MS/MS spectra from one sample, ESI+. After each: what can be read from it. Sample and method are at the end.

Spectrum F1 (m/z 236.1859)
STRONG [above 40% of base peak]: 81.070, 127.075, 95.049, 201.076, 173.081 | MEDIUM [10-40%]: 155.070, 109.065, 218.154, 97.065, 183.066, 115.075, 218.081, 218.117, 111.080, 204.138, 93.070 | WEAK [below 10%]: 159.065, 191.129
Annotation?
Tentative composition C11H26NO4+. (p = 0.82). It comes off at 3.1 min.
Peak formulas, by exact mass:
- 191.129 = C9H19O4+ (C2H7N lost)
- 127.075 = C7H11O2+ (C4H15NO2 lost)
- 115.075 = C6H11O2+ (C5H15NO2 lost)
- 111.080 = C7H11O+ (C4H15NO3 lost)
- 109.065 = C7H9O+ (C4H17NO3 lost)
- 97.065 = C6H9O+ (C5H17NO3 lost)
- 95.049 = C6H7O+ (C5H19NO3 lost)
- 93.070 = C7H9+ (C4H17NO4 lost)
- 81.070 = C6H9+ (C5H17NO4 lost)

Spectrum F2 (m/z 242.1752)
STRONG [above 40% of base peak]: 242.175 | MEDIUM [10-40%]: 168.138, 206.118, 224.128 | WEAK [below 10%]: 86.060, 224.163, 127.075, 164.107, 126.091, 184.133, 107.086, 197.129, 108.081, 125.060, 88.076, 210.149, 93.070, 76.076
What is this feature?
Tentative composition C13H24NO3+. (p = 0.78). It comes off at 3.2 min.
Peak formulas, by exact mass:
- 242.175 = precursor
- 210.149 = C12H20NO2+ (CH4O lost)
- 184.133 = C10H18NO2+ (C3H6O lost)
- 168.138 = C10H18NO+ (C3H6O2 lost)
- 164.107 = C10H14NO+ (C3H10O2 lost)
- 127.075 = C7H11O2+ (C6H13NO lost)
- 126.091 = C7H12NO+ (C6H12O2 lost)
- 125.060 = C7H9O2+ (C6H15NO lost)
- 108.081 = C7H10N+ (C6H14O3 lost)
- 107.086 = C8H11+ (C5H13NO3 lost)
- 93.070 = C7H9+ (C6H15NO3 lost)
- 88.076 = C4H10NO+ (C9H14O2 lost)
- 86.060 = C4H8NO+ (C9H16O2 lost)
- 76.076 = C3H10NO+ (C10H14O2 lost)

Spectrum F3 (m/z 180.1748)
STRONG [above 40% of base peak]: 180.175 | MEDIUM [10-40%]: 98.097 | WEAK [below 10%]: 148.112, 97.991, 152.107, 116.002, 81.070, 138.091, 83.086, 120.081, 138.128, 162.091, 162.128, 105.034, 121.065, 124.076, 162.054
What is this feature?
C12H22N+; most likely C12H21N as [M+H]+. No structure assigned. (p = 0.84). It comes off at 3.2 min.
Peak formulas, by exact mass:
- 180.175 = precursor
- 138.128 = C9H16N+ (C3H6 lost)
- 98.097 = C6H12N+ (C6H10 lost)
- 83.086 = C6H11+ (C6H11N lost)
- 81.070 = C6H9+ (C6H13N lost)

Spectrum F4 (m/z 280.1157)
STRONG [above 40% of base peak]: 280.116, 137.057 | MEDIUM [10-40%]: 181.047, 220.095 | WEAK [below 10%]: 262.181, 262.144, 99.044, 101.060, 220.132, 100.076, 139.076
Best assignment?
C12H19NNaO5+; most likely C12H19NO5 as [M+Na]+. No structure assigned. Class: Carboxylic acids and derivatives. (p = 0.72). It comes off at 3.5 min.
Peak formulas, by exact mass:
- 280.116 = precursor
- 220.095 = C10H15NNaO3+ (C2H4O2 lost)
- 181.047 = C7H10NaO4+ (C5H9NO lost)
- 139.076 = C8H11O2+ (C4H8NNaO3 lost)
- 137.057 = C6H10NaO2+ (C6H9NO3 lost)
- 101.060 = C5H9O2+ (C7H10NNaO3 lost)
- 100.076 = C5H10NO+ (C7H9NaO4 lost)
- 99.044 = C5H7O2+ (C7H12NNaO3 lost)

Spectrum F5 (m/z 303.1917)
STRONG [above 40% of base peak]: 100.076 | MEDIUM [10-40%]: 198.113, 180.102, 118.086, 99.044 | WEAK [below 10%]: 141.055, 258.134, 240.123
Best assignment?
Tentative composition C14H27N2O5+. (p = 0.51). It comes off at 3.5 min.
Peak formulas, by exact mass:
- 258.134 = C12H20NO5+ (C2H7N lost)
- 240.123 = C12H18NO4+ (C2H9NO lost)
- 198.113 = C10H16NO3+ (C4H11NO2 lost)
- 141.055 = C7H9O3+ (C7H18N2O2 lost)
- 118.086 = C5H12NO2+ (C9H15NO3 lost)
- 100.076 = C5H10NO+
- 99.044 = C5H7O2+

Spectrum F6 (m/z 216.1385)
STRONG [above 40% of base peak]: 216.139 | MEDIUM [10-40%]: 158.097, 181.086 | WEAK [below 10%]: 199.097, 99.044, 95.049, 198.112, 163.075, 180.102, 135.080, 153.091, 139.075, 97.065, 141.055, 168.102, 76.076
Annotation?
C14H18NO+; most likely C14H17NO as [M+H]+. No structure assigned. (p = 0.78). It comes off at 3.7 min.
Peak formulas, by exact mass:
- 216.139 = precursor
- 158.097 = C11H12N+ (C3H6O lost)
- 135.080 = C9H11O+ (C5H7N lost)
- 97.065 = C6H9O+ (C8H9N lost)
- 95.049 = C6H7O+ (C8H11N lost)
- 76.076 = C3H10NO+ (C11H8 lost)

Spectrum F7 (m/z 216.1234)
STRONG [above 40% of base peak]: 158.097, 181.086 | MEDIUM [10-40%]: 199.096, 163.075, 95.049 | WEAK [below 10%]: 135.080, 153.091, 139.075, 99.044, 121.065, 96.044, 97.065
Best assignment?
C10H18NO4+; most likely C10H14O4 as [M+NH4]+. No structure assigned. (p = 0.95). It comes off at 3.8 min.
Possible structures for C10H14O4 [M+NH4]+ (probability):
- 1-(2-methyl-5-oxooxolan-2-yl)pentane-1,4-dione, CC(=O)CCC(=O)C1(C)CCC(=O)O1: 41%
- 5-methyl-5-[(5-oxooxolan-2-yl)methyl]oxolan-2-one, CC1(CC2CCC(=O)O2)CCC(=O)O1: 15%
- Cephalosporolide F, CC1CCC2(CC3OC(=O)CC3O2)O1: 5%
- none of these: 39%
Peak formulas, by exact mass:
- 199.096 = C10H15O4+ (NH3 lost)
- 181.086 = C10H13O3+ (H2O + NH3 lost)
- 163.075 = C10H11O2+ (2 H2O + NH3 lost)
- 153.091 = C9H13O2+ (CH5NO2 lost)
- 139.075 = C8H11O2+ (C2H7NO2 lost)
- 135.080 = C9H11O+ (CH7NO3 lost)
- 121.065 = C8H9O+ (C2H9NO3 lost)
- 99.044 = C5H7O2+ (C5H11NO2 lost)
- 97.065 = C6H9O+ (C4H9NO3 lost)
- 95.049 = C6H7O+ (C4H11NO3 lost)

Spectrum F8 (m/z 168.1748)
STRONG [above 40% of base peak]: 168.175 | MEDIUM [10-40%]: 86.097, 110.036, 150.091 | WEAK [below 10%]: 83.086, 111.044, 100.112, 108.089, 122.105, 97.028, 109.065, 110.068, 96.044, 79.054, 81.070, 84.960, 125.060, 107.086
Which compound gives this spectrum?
C11H22N+; most likely C11H21N as [M+H]+. No structure assigned. It comes off at 4.0 min.

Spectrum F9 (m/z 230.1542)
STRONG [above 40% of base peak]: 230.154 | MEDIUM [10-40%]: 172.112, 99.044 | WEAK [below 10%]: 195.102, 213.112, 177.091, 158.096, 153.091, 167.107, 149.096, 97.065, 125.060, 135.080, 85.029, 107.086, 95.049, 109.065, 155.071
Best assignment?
Tentative composition C15H20NO+. It comes off at 4.0 min.

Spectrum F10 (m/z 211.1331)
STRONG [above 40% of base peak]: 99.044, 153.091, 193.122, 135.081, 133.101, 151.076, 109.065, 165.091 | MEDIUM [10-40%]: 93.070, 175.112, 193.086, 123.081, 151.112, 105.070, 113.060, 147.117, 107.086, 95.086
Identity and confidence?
Mass differences fit H2O to 193.122, 2 H2O to 175.112, C2H6O to 165.091, C2H4O2 to 151.112. Fragments with one fitting formula: 165.091 C10H13O2+, 153.091 C9H13O2+, 151.112 C10H15O+, 151.076 C9H11O2+, 147.117 C11H15+, 135.081 C9H11O+, 113.060 C6H9O2+, 109.065 C7H9O+, 107.086 C8H11+, 105.070 C8H9+, 99.044 C5H7O2+, 95.086 C7H11+, 93.070 C7H9+. It comes off at 4.2 min.

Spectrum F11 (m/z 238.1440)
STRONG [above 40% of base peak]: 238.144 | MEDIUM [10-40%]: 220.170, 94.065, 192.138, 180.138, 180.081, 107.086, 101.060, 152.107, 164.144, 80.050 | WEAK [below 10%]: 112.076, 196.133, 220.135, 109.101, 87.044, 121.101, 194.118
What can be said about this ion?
C13H20NO3+; most likely C13H19NO3 as [M+H]+. No structure assigned. (p = 0.72). It comes off at 4.2 min.
Peak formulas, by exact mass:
- 238.144 = precursor
- 196.133 = C11H18NO2+ (C2H2O lost)
- 194.118 = C11H16NO2+ (C2H4O lost)
- 192.138 = C12H18NO+ (CH2O2 lost)
- 180.138 = C11H18NO+ (C2H2O2 lost)
- 164.144 = C11H18N+ (C2H2O3 lost)
- 152.107 = C9H14NO+ (C4H6O2 lost)
- 112.076 = C6H10NO+ (C7H10O2 lost)
- 109.101 = C8H13+ (C5H7NO3 lost)
- 107.086 = C8H11+ (C5H9NO3 lost)
- 101.060 = C5H9O2+ (C8H11NO lost)
- 94.065 = C6H8N+ (C7H12O3 lost)
- 87.044 = C4H7O2+ (C9H13NO lost)
- 80.050 = C5H6N+ (C8H14O3 lost)

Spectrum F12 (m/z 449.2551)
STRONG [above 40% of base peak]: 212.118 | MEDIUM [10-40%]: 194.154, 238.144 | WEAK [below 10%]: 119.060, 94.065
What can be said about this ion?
Tentative formulas, best first: C26H33N4O3+ (95% of fragment height). If right, neutral C26H32N4O3, [M+H]+. If C26H33N4O3+: peaks explained: 238.144 C13H20NO3+, 212.118 C13H14N3+, 194.154 C12H20NO+, 119.060 C7H7N2+, 94.065 C6H8N+. It comes off at 4.2 min.

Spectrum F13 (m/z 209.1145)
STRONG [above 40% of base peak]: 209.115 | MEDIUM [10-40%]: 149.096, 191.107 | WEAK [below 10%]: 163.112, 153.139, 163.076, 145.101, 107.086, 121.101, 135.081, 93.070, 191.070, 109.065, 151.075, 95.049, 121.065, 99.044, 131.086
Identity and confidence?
Tentative composition C10H18NaO3+. This spectrum alone may not be enough to confirm it. (p = 0.73). It comes off at 4.4 min.
Peak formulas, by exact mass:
- 209.115 = precursor
- 149.096 = C10H13O+ (H5NaO2 lost)
- 135.081 = C9H11O+ (CH7NaO2 lost)
- 131.086 = C10H11+ (H7NaO3 lost)
- 121.065 = C8H9O+ (C2H9NaO2 lost)
- 109.065 = C7H9O+ (C3H9NaO2 lost)
- 107.086 = C8H11+ (C2H7NaO3 lost)
- 99.044 = C5H7O2+ (C5H11NaO lost)
- 95.049 = C6H7O+ (C4H11NaO2 lost)
- 93.070 = C7H9+ (C3H9NaO3 lost)

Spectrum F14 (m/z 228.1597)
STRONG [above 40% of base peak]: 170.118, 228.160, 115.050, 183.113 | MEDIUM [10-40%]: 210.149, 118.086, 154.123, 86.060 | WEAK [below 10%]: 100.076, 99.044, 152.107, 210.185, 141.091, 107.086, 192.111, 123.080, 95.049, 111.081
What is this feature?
Tentative composition C12H22NO3+. (p = 0.86). It comes off at 4.4 min.
Peak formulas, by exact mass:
- 228.160 = precursor
- 210.149 = C12H20NO2+ (H2O lost)
- 170.118 = C9H16NO2+ (C3H6O lost)
- 154.123 = C9H16NO+ (C3H6O2 lost)
- 152.107 = C9H14NO+ (C3H8O2 lost)
- 141.091 = C8H13O2+ (C4H9NO lost)
- 118.086 = C5H12NO2+ (C7H10O lost)
- 111.081 = C7H11O+ (C5H11NO2 lost)
- 107.086 = C8H11+ (C4H11NO3 lost)
- 100.076 = C5H10NO+ (C7H12O2 lost)
- 99.044 = C5H7O2+ (C7H15NO lost)
- 95.049 = C6H7O+ (C6H15NO2 lost)
- 86.060 = C4H8NO+ (C8H14O2 lost)

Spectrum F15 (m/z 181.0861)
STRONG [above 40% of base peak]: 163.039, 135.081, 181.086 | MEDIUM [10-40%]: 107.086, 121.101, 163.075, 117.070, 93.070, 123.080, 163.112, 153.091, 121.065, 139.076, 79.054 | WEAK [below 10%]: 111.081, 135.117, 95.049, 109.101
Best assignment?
Composition C10H13O3+; not identified further. (p = 1.00). It comes off at 4.5 min.
Peak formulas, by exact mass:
- 181.086 = precursor
- 163.075 = C10H11O2+ (H2O lost)
- 153.091 = C9H13O2+ (CO lost)
- 139.076 = C8H11O2+ (C2H2O lost)
- 135.081 = C9H11O+ (CH2O2 lost)
- 121.065 = C8H9O+ (C2H4O2 lost)
- 117.070 = C9H9+ (CH2O2 + H2O lost)
- 111.081 = C7H11O+ (C3H2O2 lost)
- 109.101 = C8H13+ (C2O3 lost)
- 107.086 = C8H11+ (C2H2O3 lost)
- 95.049 = C6H7O+ (C4H6O2 lost)
- 93.070 = C7H9+ (C3H4O3 lost)
- 79.054 = C6H7+ (C4H6O3 lost)

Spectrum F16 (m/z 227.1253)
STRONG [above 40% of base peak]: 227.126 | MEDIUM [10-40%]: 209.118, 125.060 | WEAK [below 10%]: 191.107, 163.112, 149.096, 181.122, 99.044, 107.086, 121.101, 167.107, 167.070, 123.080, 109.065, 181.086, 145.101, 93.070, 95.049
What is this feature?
Composition C10H20NaO4+; not identified further. This ion alone may not settle the call. (p = 0.94). It comes off at 4.5 min.
Peak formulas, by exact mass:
- 227.126 = precursor
- 167.107 = C10H15O2+ (H5NaO2 lost)
- 149.096 = C10H13O+ (H7NaO3 lost)
- 125.060 = C7H9O2+ (C3H11NaO2 lost)
- 109.065 = C7H9O+ (C3H11NaO3 lost)
- 107.086 = C8H11+ (C2H9NaO4 lost)
- 99.044 = C5H7O2+ (C5H13NaO2 lost)
- 95.049 = C6H7O+ (C4H13NaO3 lost)
- 93.070 = C7H9+ (C3H11NaO4 lost)

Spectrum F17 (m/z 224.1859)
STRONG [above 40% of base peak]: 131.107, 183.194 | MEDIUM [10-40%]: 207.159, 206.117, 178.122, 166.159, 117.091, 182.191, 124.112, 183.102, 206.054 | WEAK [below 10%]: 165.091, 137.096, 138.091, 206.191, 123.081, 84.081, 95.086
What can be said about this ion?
Tentative composition C10H26NO4+. (p = 0.57). It comes off at 4.6 min.
Peak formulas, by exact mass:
- 207.159 = C10H23O4+ (NH3 lost)
- 131.107 = C7H15O2+ (C3H11NO2 lost)
- 124.112 = C8H14N+ (C2H12O4 lost)
- 117.091 = C6H13O2+ (C4H13NO2 lost)
- 95.086 = C7H11+ (C3H15NO4 lost)
- 84.081 = C5H10N+ (C5H16O4 lost)

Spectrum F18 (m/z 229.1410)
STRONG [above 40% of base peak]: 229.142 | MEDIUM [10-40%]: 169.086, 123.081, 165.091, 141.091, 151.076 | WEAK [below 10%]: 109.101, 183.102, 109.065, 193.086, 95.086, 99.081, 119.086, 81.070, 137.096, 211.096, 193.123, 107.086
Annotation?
C10H22NaO4+; most likely C10H22O4 as [M+Na]+. No structure assigned. This ion alone may not settle the call. (p = 0.92). It comes off at 4.7 min.
Peak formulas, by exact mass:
- 229.142 = precursor
- 141.091 = C8H13O2+ (C2H9NaO2 lost)
- 137.096 = C9H13O+ (CH9NaO3 lost)
- 119.086 = C9H11+ (CH11NaO4 lost)
- 109.101 = C8H13+ (C2H9NaO4 lost)
- 109.065 = C7H9O+ (C3H13NaO3 lost)
- 107.086 = C8H11+ (C2H11NaO4 lost)
- 99.081 = C6H11O+ (C4H11NaO3 lost)
- 95.086 = C7H11+ (C3H11NaO4 lost)
- 81.070 = C6H9+ (C4H13NaO4 lost)

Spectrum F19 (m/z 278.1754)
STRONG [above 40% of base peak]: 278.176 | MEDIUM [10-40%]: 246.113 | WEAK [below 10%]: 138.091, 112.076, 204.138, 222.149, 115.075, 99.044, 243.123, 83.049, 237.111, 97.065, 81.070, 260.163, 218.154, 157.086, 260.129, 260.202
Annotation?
C16H24NO3+; most likely C16H23NO3 as [M+H]+. No structure assigned. (p = 0.81). It comes off at 4.9 min.
Peak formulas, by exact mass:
- 278.176 = precursor
- 222.149 = C13H20NO2+ (C3H4O lost)
- 218.154 = C14H20NO+ (C2H4O2 lost)
- 204.138 = C13H18NO+ (C3H6O2 lost)
- 157.086 = C8H13O3+ (C8H11N lost)
- 138.091 = C8H12NO+ (C8H12O2 lost)
- 115.075 = C6H11O2+ (C10H13NO lost)
- 112.076 = C6H10NO+ (C10H14O2 lost)
- 99.044 = C5H7O2+ (C11H17NO lost)
- 97.065 = C6H9O+ (C10H15NO2 lost)
- 83.049 = C5H7O+ (C11H17NO2 lost)
- 81.070 = C6H9+ (C10H15NO3 lost)

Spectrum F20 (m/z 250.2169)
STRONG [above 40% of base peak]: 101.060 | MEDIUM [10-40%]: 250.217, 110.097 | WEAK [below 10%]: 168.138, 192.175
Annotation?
Composition C16H28NO+; not identified further. This ion alone may not settle the call. Some main peaks are unassigned, so the spectrum may be mixed. It comes off at 5.1 min.

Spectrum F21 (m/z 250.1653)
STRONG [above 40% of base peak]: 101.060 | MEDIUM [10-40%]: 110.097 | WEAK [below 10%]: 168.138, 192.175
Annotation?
Tentative composition C11H24NO5+. (p = 0.51). It comes off at 5.1 min.
Peak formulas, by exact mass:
- 168.138 = C10H18NO+ (CH6O4 lost)
- 110.097 = C7H12N+ (C4H12O5 lost)
- 101.060 = C5H9O2+ (C6H15NO3 lost)

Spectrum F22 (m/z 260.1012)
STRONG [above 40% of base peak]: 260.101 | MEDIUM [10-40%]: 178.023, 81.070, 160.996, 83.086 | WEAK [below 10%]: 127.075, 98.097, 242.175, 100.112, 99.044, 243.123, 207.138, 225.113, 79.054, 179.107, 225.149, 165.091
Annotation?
Fragments with one fitting formula: 127.075 C7H11O2+, 99.044 C5H7O2+, 98.097 C6H12N+, 83.086 C6H11+, 81.070 C6H9+, 79.054 C6H7+. It comes off at 5.2 min.

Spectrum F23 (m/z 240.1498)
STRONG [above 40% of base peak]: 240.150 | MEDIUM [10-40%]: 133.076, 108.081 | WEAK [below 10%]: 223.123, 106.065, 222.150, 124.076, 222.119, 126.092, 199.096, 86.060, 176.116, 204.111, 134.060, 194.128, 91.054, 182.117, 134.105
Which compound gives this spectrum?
[M+H]+ of C15H17N3; best candidate, uncertain: Ditolylguanidine, Cc1ccccc1N=C(N)Nc1ccccc1C. This spectrum alone may not be enough to confirm it. (p = 0.67). It comes off at 5.2 min.
Possible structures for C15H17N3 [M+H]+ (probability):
- Ditolylguanidine, Cc1ccccc1N=C(N)Nc1ccccc1C: 67%
- none of these: 33%
Peak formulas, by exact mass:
- 240.150 = precursor
- 223.123 = C15H15N2+ (NH3 lost)
- 133.076 = C8H9N2+ (C7H9N lost)
- 108.081 = C7H10N+ (C8H8N2 lost)
- 106.065 = C7H8N+ (C8H10N2 lost)
- 91.054 = C7H7+ (C8H11N3 lost)

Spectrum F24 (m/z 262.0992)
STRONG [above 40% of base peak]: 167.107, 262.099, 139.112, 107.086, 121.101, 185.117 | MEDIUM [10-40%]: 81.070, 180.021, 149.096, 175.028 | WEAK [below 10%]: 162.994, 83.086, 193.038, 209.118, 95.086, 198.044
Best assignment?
Fragments with one fitting formula: 149.096 C10H13O+, 107.086 C8H11+, 83.086 C6H11+, 81.070 C6H9+. It comes off at 5.3 min.

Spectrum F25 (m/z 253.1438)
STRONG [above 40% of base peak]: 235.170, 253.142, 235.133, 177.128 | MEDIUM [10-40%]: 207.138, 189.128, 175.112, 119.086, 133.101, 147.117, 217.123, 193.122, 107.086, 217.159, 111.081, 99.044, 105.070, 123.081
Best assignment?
Mass differences fit H2O to 235.133, 2 H2O to 217.123, CH2O2 to 207.138, CH2O2 + H2O to 189.128. Fragments with one fitting formula: 147.117 C11H15+, 119.086 C9H11+, 111.081 C7H11O+, 107.086 C8H11+, 105.070 C8H9+, 99.044 C5H7O2+. It comes off at 5.4 min.

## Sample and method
Source given for the study: environmental samples
Acquired on: Q Exactive
Material: aerosol filter extract
Study: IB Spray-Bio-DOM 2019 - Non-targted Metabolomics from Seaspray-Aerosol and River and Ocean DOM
Tags: Sea Spray, Aerosol, DOM, Xenobiotics, Non-Targetd Metabolomics
